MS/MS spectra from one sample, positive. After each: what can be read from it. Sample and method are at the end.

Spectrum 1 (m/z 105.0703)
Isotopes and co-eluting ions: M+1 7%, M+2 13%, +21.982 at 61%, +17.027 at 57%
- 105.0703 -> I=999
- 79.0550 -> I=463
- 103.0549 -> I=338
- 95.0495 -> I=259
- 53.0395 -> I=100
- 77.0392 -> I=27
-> Ion formula C8H9+; adduct and structure open. Observed at 2.2 min. CE 40.

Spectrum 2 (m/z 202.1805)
- 202.1805 -> I=999 C11H24NO2+ (precursor)
- 102.0919 -> I=760 C5H12NO+ (C6H12O lost)
- 70.0658 -> I=524 C4H8N+ (C7H16O2 lost)
- 71.0612 -> I=450
- 62.0609 -> I=285 C2H8NO+ (C9H16O lost)
- 71.0499 -> I=148 C4H7O+ (C7H17NO lost)
- 84.0813 -> I=118 C5H10N+ (C6H14O2 lost)
- 85.0653 -> I=92 C5H9O+ (C6H15NO lost)
- 88.0765 -> I=79 C4H10NO+ (C7H14O lost)
- 158.1289 -> I=52
- 86.0971 -> I=46 C5H12N+ (C6H12O2 lost)
- 123.1171 -> I=37 C9H15+ (C2H9NO2 lost)
- 88.0876 -> I=36
- 114.0553 -> I=34
-> Ion C11H24NO2+, likely [M+H]+ of C11H23NO2; structure open. The spectrum may be mixed. Observed at 1.2 min. CE 40.
Candidates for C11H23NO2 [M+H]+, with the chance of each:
  4-Hydroxy-1-(2-hydroxyethyl)-2,2,6,6-tetramethylpiperidine, CC1(C)CC(O)CC(C)(C)N1CCO (0.28)
  1-(2-hydroxyethyl)-2,2,5,5-tetramethylpiperidin-4-ol, CC1(C)CN(CCO)C(C)(C)CC1O (0.09)
  1-hydroxy-2,2,6-trimethyl-6-propylpiperidin-4-ol, CCCC1(C)CC(O)CC(C)(C)N1O (0.08)
  1-(1-hydroxyethyl)-2,2,6,6-tetramethylpiperidin-4-ol, CC(O)N1C(C)(C)CC(O)CC1(C)C (0.07)
  2,2-diethyl-1-hydroxy-6,6-dimethylpiperidin-4-ol, CCC1(CC)CC(O)CC(C)(C)N1O (0.04)
  not listed (0.44)

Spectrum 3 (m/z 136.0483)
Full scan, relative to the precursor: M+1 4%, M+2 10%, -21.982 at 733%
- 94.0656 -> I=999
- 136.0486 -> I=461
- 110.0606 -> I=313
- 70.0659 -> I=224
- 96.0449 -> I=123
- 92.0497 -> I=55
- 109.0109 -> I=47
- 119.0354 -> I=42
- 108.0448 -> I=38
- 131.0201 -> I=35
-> Ion formula C4H7N3NaO+; adduct and structure open. Another ion of the same compound would help confirm this. Observed at 0.8 min. CE 40.

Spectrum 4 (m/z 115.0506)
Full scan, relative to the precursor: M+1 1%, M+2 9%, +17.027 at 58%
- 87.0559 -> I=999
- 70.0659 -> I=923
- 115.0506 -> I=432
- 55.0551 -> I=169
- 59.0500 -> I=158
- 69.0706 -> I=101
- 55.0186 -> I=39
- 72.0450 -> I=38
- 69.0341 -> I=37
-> Ion C4H7N2O2+, likely [M+H]+ of C4H6N2O2; structure open. Observed at 1.2 min. CE 40.

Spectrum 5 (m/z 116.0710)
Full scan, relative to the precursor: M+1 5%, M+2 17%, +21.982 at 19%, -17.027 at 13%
- 70.0659 -> I=999 C4H8N+ (CH2O2 lost)
- 116.0712 -> I=151 C5H10NO2+ (precursor)
-> [M+H]+ of C5H9NO2; best candidate, uncertain: Proline, O=C(O)C1CCCN1. Likely class: Carboxylic acids and derivatives. Observed at 2.2 min. CE 40.
Candidates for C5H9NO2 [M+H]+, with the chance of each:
  Proline, O=C(O)C1CCCN1 (0.68)
  not listed (0.32)

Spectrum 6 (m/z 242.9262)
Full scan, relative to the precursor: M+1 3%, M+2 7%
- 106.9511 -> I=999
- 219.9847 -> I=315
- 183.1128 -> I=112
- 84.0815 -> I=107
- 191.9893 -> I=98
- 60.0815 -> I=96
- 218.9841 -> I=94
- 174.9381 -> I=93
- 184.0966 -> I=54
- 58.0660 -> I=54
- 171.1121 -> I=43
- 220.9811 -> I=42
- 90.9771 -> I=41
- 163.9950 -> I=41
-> No confident match or formula. Observed at 0.7 min. CE 40.

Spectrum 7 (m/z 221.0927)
- 175.0869 -> I=999 C10H11N2O+ (CH2O2 lost)
- 158.0603 -> I=796 C10H8NO+ (CH5NO2 lost)
- 130.0656 -> I=755 C9H8N+ (C2H5NO3 lost)
- 157.0765 -> I=503 C10H9N2+ (CH2O2 + H2O lost)
- 132.0448 -> I=404 C8H6NO+ (C3H7NO2 lost)
- 203.0814 -> I=304 C11H11N2O2+ (H2O lost)
- 111.0809 -> I=265 C7H11O+ (C4H2N2O2 lost)
- 221.0917 -> I=239 C11H13N2O3+ (precursor)
- 109.1017 -> I=231 C8H13+ (C3N2O3 lost)
- 57.0708 -> I=203 C4H9+ (C7H4N2O3 lost)
- 203.1799 -> I=199
- 193.1589 -> I=177
- 121.0650 -> I=171 C8H9O+ (C3H4N2O2 lost)
- 147.1172 -> I=170
-> Tentative composition C11H13N2O3+. The spectrum may be mixed. Observed at 1.6 min. CE 40.

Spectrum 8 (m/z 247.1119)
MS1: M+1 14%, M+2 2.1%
- 116.0709 -> I=999 C5H10NO2+ (C5H9NOS lost)
- 104.0533 -> I=605 C4H10NS+ (C6H9NO3 lost)
- 70.0659 -> I=519 C4H8N+ (C6H11NO3S lost)
- 56.0503 -> I=436 C3H6N+ (C7H13NO3S lost)
- 247.1110 -> I=340 C10H19N2O3S+ (precursor)
- 61.0114 -> I=287 C2H5S+ (C8H14N2O3 lost)
- 86.0971 -> I=148 C5H12N+ (C5H7NO3S lost)
- 72.0815 -> I=110 C4H10N+ (C6H9NO3S lost)
- 84.0813 -> I=109 C5H10N+ (C5H9NO3S lost)
- 84.0450 -> I=72 C4H6NO+ (C6H13NO2S lost)
- 199.1077 -> I=64 C9H15N2O3+ (CH4S lost)
- 88.0398 -> I=55 C3H6NO2+ (C7H13NOS lost)
- 201.1243 -> I=50 C9H17N2O3+ (CH2S lost)
- 112.0873 -> I=48
-> Likely Methionylproline, CSCCC(N)C(=O)N1CCCC1C(=O)O or a close isomer (C10H18N2O3S, [M+H]+). Likely class: Carboxylic acids and derivatives. Observed at 2.0 min. CE 40.
Candidates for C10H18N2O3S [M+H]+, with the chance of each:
  Methionylproline, CSCCC(N)C(=O)N1CCCC1C(=O)O (0.75)
  not listed (0.25)

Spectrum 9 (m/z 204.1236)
- 85.0291 -> I=999 C4H5O2+ (C5H13NO2 lost)
- 158.1293 -> I=231
- 138.0550 -> I=159 C7H8NO2+ (C2H10O2 lost)
- 126.0555 -> I=150 C6H8NO2+ (C3H10O2 lost)
- 84.0451 -> I=144 C4H6NO+ (C5H12O3 lost)
- 71.0500 -> I=128 C4H7O+ (C5H11NO3 lost)
- 60.0816 -> I=124 C3H10N+ (C6H8O4 lost)
- 145.0499 -> I=86 C6H9O4+ (C3H9N lost)
- 71.0611 -> I=85
- 144.0659 -> I=81 C6H10NO3+ (C3H8O lost)
- 158.0814 -> I=58 C7H12NO3+ (C2H6O lost)
- 134.0816 -> I=54 C5H12NO3+ (C4H6O lost)
- 96.0448 -> I=49 C5H6NO+ (C4H12O3 lost)
- 98.0606 -> I=44 C5H8NO+ (C4H10O3 lost)
-> Tentatively Acetylcarnitine, CC(=O)OC(CC(=O)O)C[N+](C)(C)C or a related isomer (C9H18NO4, [M]+). The spectrum may be mixed. Observed at 0.9 min. CE 40.
Candidates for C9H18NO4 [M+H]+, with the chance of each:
  Acetylcarnitine, CC(=O)OC(CC(=O)O)C[N+](C)(C)C (0.30)
  not listed (0.70)

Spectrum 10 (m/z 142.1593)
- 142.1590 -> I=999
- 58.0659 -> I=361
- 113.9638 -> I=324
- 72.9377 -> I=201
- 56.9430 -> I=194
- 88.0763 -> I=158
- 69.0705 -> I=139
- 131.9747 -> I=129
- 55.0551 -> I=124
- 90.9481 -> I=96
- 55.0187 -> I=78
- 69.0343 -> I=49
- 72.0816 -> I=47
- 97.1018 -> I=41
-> Ion formula C9H20N+; adduct and structure open. The spectrum may be mixed. Observed at 2.2 min. CE 40.

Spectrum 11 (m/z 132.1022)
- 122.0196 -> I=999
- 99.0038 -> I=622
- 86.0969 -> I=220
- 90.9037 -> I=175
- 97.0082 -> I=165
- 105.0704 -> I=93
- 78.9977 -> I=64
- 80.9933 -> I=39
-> Ion formula C6H14NO2+; adduct and structure open. Much of the strong signal is not assigned to this ion. The spectrum may be mixed. Observed at 0.4 min. CE 40.

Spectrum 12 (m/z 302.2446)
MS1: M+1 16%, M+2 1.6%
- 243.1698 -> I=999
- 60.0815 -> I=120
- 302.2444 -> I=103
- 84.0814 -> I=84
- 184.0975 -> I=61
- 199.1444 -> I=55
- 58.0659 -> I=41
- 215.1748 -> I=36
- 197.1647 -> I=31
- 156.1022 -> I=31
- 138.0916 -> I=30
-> Tentative composition C15H32N3O3+. Observed at 0.8 min. CE 40.

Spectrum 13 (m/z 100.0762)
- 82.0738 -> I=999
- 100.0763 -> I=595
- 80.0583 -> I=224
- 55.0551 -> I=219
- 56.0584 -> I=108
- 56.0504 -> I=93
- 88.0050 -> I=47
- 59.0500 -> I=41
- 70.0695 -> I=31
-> By mass alone: 56.0504 C3H6N+, 55.0551 C4H7+. The spectrum may be mixed. Observed at 0.2 min. CE 40.

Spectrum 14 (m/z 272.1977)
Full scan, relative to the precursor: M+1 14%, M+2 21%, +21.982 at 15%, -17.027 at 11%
- 100.0763 -> I=999 C5H10NO+ (C8H16N2O2 lost)
- 212.1766 -> I=395 C11H22N3O+ (C2H4O2 lost)
- 171.1493 -> I=242 C9H19N2O+ (C4H7NO2 lost)
- 272.1966 -> I=228 C13H26N3O3+ (precursor)
- 114.0917 -> I=197 C6H12NO+ (C7H14N2O2 lost)
- 230.1859 -> I=183
- 70.0659 -> I=175 C4H8N+
- 72.0815 -> I=173 C4H10N+
- 213.1596 -> I=171 C11H21N2O2+ (C2H5NO lost)
- 84.0813 -> I=157 C5H10N+ (C8H16N2O3 lost)
- 86.0971 -> I=132 C5H12N+ (C8H14N2O3 lost)
- 99.0923 -> I=72 C5H11N2+ (C8H15NO3 lost)
- 72.0453 -> I=54 C3H6NO+
- 116.0712 -> I=51 C5H10NO2+ (C8H16N2O lost)
-> [M+H]+ of C13H25N3O3; best candidate, uncertain: N-[4-[3-acetamidopropyl(acetyl)amino]butyl]acetamide, CC(=O)NCCCCN(CCCNC(C)=O)C(C)=O. Likely class: Carboxylic acids and derivatives. Observed at 2.2 min. CE 40.
Candidates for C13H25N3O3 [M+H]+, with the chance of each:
  N-[4-[3-acetamidopropyl(acetyl)amino]butyl]acetamide, CC(=O)NCCCCN(CCCNC(C)=O)C(C)=O (0.55)
  not listed (0.45)

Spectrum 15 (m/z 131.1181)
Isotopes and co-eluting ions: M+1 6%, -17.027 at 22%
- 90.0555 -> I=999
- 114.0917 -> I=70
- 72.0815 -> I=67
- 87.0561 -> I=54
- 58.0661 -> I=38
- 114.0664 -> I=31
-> Ion C6H15N2O+, likely [M+H]+ of C6H14N2O; structure open. Much of the strong signal is not assigned to this ion. Observed at 0.8 min. CE 40.

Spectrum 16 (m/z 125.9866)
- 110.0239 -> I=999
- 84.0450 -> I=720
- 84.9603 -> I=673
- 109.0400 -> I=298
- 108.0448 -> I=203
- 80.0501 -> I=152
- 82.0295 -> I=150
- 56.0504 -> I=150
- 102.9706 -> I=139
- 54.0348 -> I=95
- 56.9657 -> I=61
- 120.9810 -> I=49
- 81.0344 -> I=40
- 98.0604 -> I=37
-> Unknown. The spectrum may be mixed. Observed at 1.6 min. CE 40.

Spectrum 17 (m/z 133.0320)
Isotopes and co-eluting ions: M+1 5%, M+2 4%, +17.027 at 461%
- 87.0270 -> I=999 C4H7S+ (CH2O2 lost)
- 61.0115 -> I=763 C2H5S+ (C3H4O2 lost)
- 102.0917 -> I=493
- 91.0588 -> I=284
- 133.0320 -> I=263 C5H9O2S+ (precursor)
- 90.0557 -> I=145
- 58.9958 -> I=125 C2H3S+ (C3H6O2 lost)
- 85.0290 -> I=125 C4H5O2+ (CH4S lost)
- 123.0796 -> I=124
- 112.0217 -> I=84
- 85.0114 -> I=84 C4H5S+ (CH4O2 lost)
- 88.0221 -> I=72
- 105.0010 -> I=66 C3H5O2S+ (C2H4 lost)
- 57.0343 -> I=51 C3H5O+ (C2H4OS lost)
-> Ion C5H9O2S+, likely [M+H]+ of C5H8O2S; structure open. Observed at 0.9 min. CE 40.
Candidates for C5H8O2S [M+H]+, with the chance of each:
  3-methylsulfanyloxolan-2-one, CSC1CCOC1=O (0.42)
  not listed (0.58)

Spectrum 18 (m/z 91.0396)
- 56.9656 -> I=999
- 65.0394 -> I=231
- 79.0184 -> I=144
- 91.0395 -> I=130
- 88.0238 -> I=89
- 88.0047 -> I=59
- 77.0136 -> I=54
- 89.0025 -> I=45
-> Unassigned. The spectrum may be mixed. Observed at 0.4 min. CE 40.

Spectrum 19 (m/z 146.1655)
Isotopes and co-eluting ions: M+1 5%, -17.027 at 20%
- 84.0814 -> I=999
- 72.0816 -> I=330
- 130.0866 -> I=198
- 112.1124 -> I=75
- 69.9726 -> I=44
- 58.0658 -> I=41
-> [M+H]+ of C7H19N3: spermidine, NCCCCNCCCN. Much of the strong signal is not assigned to this ion. Observed at 0.7 min. CE 40.

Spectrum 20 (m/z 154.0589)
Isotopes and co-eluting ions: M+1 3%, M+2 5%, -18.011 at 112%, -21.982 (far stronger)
- 136.0484 -> I=999 C4H7N3NaO+ (H2O lost)
- 95.0610 -> I=129
- 154.0601 -> I=41 C4H9N3NaO2+ (precursor)
-> Likely Creatine, CN(CC(=O)O)C(=N)N (C4H9N3O2, [M+Na]+). Likely class: Carboxylic acids and derivatives. Observed at 0.8 min. CE 40.
Candidates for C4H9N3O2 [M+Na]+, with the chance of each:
  Creatine, CN(CC(=O)O)C(=N)N (0.76)
  2-carbamimidamidopropanoic acid, CC(NC(=N)N)C(=O)O (0.05)
  not listed (0.19)

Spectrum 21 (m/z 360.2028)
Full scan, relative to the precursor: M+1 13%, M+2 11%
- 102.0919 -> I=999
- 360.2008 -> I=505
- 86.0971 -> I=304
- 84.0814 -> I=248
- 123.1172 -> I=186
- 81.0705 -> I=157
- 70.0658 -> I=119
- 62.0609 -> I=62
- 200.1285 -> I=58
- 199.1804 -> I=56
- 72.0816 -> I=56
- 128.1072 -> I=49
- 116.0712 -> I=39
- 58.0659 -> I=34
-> Candidate ion formulas, none certain: C17H30NO7+ (87% of fragment height). Assuming C17H30NO7+: peaks explained: 200.1285 C10H18NO3+, 123.1172 C9H15+, 81.0705 C6H9+. Observed at 2.2 min. CE 40.

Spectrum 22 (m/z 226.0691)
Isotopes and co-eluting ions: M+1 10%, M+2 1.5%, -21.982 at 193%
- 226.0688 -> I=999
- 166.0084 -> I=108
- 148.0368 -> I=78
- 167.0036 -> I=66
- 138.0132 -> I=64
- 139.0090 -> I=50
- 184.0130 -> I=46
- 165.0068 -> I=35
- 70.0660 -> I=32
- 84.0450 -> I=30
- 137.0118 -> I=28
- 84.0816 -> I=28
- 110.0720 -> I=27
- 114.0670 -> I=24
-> Ion formula C8H13NNaO5+; adduct and structure open. Another ion of the same compound would help confirm this. Observed at 0.9 min. CE 40.

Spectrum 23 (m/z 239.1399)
- 102.0919 -> I=999 C5H12NO+ (C7H7NO2 lost)
- 58.0661 -> I=909 C3H8N+ (C9H11NO3 lost)
- 239.1389 -> I=651 C12H19N2O3+ (precursor)
- 136.0762 -> I=599 C8H10NO+ (C4H9NO2 lost)
- 182.0817 -> I=282 C9H12NO3+ (C3H7N lost)
- 140.0345 -> I=270 C6H6NO3+ (C6H13N lost)
- 84.0815 -> I=229 C5H10N+ (C7H9NO3 lost)
- 150.0552 -> I=209 C8H8NO2+ (C4H11NO lost)
- 193.0977 -> I=198 C10H13N2O2+ (C2H6O lost)
- 89.0604 -> I=198
- 165.0545 -> I=195 C9H9O3+ (C3H10N2 lost)
- 123.0446 -> I=122 C7H7O2+ (C5H12N2O lost)
- 194.0819 -> I=100 C10H12NO3+ (C2H7N lost)
- 119.0495 -> I=98 C8H7O+ (C4H12N2O2 lost)
-> Tentative composition C12H19N2O3+. The call may need more than this one scan. The spectrum may be mixed. Observed at 1.8 min. CE 40.
Candidates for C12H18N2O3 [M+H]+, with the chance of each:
  1-(1,3-benzodioxol-5-ylamino)-3-(dimethylamino)propan-2-ol, CN(C)CC(O)CNc1ccc2c(c1)OCO2 (0.10)
  not listed (0.90)

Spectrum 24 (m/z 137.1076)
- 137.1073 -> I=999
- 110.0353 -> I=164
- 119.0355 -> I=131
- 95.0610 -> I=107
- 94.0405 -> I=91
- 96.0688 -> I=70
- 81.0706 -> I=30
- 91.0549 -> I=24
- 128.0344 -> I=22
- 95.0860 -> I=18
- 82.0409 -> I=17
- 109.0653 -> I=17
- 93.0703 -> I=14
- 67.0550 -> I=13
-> Tentative composition C8H13N2+. The spectrum may be mixed. Observed at 1.7 min. CE 40.

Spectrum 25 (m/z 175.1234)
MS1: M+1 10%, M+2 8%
- 175.1231 -> I=999 C11H15N2+ (precursor)
- 70.0659 -> I=50 C4H8N+ (C7H7N lost)
- 130.0652 -> I=27 C9H8N+ (C2H7N lost)
- 87.0448 -> I=27
- 158.0605 -> I=26
- 84.0814 -> I=25 C5H10N+ (C6H5N lost)
- 158.0963 -> I=20 C11H12N+ (NH3 lost)
- 72.0816 -> I=18 C4H10N+ (C7H5N lost)
- 116.0709 -> I=18
- 91.0547 -> I=17 C7H7+ (C4H8N2 lost)
- 119.0859 -> I=16 C9H11+ (C2H4N2 lost)
- 60.0565 -> I=15
- 147.0919 -> I=13 C9H11N2+ (C2H4 lost)
- 148.1122 -> I=13 C10H14N+ (HCN lost)
-> Tentative composition C11H15N2+. Observed at 2.1 min. CE 40.
Candidates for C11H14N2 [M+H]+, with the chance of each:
  9,9a-dihydro-8H-benzo[7]annulene-1,4-diamine, NC1=CC=C(N)C2CCC=CC=C12 (0.21)
  7-methyl-4,5-dihydro-3H-1-benzazepin-9-amine, Cc1cc(N)c2c(c1)CCCC=N2 (0.03)
  2,3-dimethyl-1,2-dihydrocycloocta[d]imidazole, CC1NC2=CC=CC=CC=C2N1C (0.03)
  not listed (0.73)

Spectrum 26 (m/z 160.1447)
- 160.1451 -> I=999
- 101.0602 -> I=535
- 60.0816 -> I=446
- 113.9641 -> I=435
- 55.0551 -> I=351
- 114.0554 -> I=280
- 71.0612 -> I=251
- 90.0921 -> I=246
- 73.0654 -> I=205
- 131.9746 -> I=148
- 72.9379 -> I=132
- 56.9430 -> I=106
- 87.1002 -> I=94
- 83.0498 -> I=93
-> By mass alone: 90.0921 C4H12NO+, 73.0654 C4H9O+, 71.0612 C3H7N2+, 60.0816 C3H10N+, 55.0551 C4H7+. The spectrum may be mixed. Observed at 1.3 min. CE 40.

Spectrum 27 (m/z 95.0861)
- 67.0551 -> I=999 C5H7+ (C2H4 lost)
- 95.0862 -> I=876 C7H11+ (precursor)
- 55.0551 -> I=297 C4H7+ (C3H4 lost)
- 72.0286 -> I=215
- 93.0703 -> I=158
- 68.0502 -> I=98
- 56.9657 -> I=94
- 71.0298 -> I=75
- 81.0338 -> I=72
- 65.0395 -> I=70 C5H5+ (C2H6 lost)
- 53.0395 -> I=57 C4H5+ (C3H6 lost)
- 84.0156 -> I=56
- 91.0549 -> I=31
-> Tentative composition C7H11+. Possibly formed in the source. The spectrum may be mixed. Observed at 0.5 min. CE 40.

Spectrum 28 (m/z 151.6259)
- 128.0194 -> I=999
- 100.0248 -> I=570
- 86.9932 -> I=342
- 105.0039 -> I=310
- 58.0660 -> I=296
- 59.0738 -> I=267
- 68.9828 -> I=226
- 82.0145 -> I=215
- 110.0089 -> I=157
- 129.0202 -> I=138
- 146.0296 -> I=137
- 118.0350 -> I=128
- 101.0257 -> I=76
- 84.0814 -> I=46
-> Reads as multiply charged ion. Another ion of the same compound would help confirm this. The spectrum may be mixed. Observed at 0.7 min. CE 40.

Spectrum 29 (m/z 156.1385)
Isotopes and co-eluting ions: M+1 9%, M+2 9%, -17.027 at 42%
- 58.0661 -> I=999 C3H8N+ (C6H10O lost)
- 156.1382 -> I=162 C9H18NO+ (precursor)
- 138.0553 -> I=108
- 83.0497 -> I=81 C5H7O+ (C4H11N lost)
- 110.0719 -> I=58
- 110.0605 -> I=44
- 55.0551 -> I=44 C4H7+ (C5H11NO lost)
- 72.0815 -> I=33
- 114.0553 -> I=33
-> Likely Triacetonamine, CC1(C)CC(=O)CC(C)(C)N1 (C9H17NO, [M+H]+). Observed at 1.4 min. CE 40.
Candidates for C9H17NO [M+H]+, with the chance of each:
  Triacetonamine, CC1(C)CC(=O)CC(C)(C)N1 (0.83)
  not listed (0.17)

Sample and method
Species: Mus musculus
Instrument: ABI Sciex 5600 TripleTOF
Preparation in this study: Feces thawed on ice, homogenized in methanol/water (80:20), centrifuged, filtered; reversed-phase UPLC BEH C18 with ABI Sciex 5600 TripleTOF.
Treatment: ovariectomy plus saline injection
Material: Feces
Run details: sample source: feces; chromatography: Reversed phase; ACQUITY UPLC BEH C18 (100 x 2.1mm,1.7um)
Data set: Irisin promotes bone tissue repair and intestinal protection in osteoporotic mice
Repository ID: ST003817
